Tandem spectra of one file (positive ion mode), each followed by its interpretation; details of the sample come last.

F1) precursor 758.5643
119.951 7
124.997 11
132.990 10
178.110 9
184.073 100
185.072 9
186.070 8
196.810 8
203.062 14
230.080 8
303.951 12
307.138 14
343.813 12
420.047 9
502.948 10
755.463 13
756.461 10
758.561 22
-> Likely the lipid PC 34:2 (C42H80NO8P, [M+H]+). Estimated probability 0.75. It comes off at 11.6 min.
Peak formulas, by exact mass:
- 184.073 C5H15NO4P+
- 758.561 C42H81NO8P+ precursor

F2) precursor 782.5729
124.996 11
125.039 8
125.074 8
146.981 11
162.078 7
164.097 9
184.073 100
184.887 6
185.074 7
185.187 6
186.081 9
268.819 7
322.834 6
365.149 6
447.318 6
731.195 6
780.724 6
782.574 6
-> Likely the lipid PC 36:4 (C44H80NO8P, [M+H]+). Estimated probability 0.75. It comes off at 12.0 min.
Peak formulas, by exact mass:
- 184.073 C5H15NO4P+
- 365.149 C19H26O5P+
- 782.574 C44H81NO8P+ precursor

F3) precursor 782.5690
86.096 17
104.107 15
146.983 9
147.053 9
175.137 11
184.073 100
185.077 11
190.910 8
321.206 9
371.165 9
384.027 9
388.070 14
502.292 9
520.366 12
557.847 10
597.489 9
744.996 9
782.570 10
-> Tentative composition C44H81NO8P+. Likely class: Glycerophospholipids. Estimated probability 0.65. It comes off at 12.5 min.
Peak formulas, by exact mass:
- 86.096 C5H12N+
- 104.107 C5H14NO+
- 146.983 C4H4O4P+
- 184.073 C5H15NO4P+
- 321.206 C19H29O4+
- 502.292 C25H45NO7P+
- 782.570 C44H81NO8P+ precursor

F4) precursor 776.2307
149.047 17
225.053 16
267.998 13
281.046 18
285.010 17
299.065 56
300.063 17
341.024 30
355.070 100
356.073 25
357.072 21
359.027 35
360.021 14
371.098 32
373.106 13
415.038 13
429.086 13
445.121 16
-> Likely siloxane background ion. A better scan would help confirm this. Estimated probability 0.93. It comes off at 13.2 min.

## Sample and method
Instrument: maXis Impact
Run type: blank
Method: C18 reversed-phase, positive polarity, maXis Impact
Project: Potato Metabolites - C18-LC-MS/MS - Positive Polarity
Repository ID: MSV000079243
